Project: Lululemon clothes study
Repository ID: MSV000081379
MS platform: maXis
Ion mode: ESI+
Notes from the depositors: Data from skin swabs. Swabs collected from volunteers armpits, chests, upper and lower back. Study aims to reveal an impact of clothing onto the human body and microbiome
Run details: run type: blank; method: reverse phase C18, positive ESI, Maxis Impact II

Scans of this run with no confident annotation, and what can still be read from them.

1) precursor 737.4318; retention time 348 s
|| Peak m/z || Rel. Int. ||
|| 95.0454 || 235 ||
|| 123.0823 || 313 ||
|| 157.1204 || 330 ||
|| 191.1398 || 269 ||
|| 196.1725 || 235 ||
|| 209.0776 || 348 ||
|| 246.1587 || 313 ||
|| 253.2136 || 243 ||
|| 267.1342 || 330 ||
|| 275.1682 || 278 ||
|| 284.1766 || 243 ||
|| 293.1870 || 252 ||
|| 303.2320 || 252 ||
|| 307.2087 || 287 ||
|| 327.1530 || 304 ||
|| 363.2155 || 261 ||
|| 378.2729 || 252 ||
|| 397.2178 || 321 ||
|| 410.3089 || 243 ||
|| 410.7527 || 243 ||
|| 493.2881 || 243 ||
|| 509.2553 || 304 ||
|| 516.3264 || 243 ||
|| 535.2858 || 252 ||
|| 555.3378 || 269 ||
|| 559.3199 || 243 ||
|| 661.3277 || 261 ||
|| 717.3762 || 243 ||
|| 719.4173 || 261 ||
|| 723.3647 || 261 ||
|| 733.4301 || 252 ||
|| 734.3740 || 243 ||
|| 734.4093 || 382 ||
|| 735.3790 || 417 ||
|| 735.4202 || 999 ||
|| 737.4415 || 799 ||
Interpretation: Losses from the precursor: H2O to 719.4173. Small ions: 123.0823 C8H11O+.

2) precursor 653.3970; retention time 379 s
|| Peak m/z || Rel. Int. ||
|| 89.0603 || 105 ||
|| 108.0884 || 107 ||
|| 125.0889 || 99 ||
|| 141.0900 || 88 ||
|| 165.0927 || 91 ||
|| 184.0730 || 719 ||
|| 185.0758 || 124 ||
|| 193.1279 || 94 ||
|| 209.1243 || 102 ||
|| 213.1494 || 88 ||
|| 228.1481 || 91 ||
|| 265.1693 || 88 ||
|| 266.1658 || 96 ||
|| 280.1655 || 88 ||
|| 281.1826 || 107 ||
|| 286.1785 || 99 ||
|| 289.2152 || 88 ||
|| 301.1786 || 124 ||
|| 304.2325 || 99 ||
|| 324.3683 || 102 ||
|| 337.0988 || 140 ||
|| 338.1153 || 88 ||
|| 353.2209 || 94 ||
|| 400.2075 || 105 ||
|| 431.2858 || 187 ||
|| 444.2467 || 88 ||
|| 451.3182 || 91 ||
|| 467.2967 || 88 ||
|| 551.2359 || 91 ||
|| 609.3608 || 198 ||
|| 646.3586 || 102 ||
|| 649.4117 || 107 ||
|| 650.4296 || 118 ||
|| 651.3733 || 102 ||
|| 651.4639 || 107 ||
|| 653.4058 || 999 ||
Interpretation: Small ions: 89.0603 C4H9O2+.

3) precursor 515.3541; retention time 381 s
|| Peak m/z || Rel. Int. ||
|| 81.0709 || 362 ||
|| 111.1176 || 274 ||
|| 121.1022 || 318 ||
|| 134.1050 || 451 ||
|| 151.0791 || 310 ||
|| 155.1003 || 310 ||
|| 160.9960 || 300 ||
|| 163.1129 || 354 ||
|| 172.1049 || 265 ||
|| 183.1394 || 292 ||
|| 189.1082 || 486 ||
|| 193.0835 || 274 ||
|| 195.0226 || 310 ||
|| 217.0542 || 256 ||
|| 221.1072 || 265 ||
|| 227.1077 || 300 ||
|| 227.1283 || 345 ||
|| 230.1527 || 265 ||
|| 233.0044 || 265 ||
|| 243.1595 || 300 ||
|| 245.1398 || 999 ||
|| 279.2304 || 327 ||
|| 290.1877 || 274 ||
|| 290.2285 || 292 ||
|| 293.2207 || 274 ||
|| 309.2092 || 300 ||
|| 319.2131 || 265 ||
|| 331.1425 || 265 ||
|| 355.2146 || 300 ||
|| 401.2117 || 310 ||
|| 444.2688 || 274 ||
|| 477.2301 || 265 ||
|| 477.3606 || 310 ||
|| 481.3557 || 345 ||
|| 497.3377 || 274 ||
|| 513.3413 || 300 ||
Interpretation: Small ions: 121.1022 C9H13+, 111.1176 C8H15+, 81.0709 C6H9+.

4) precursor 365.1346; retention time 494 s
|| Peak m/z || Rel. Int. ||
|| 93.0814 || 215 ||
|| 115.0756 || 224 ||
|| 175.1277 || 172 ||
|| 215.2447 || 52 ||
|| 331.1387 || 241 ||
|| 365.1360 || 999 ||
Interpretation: Candidate ion formulas, none certain: C15H26O8P+ 0.18.
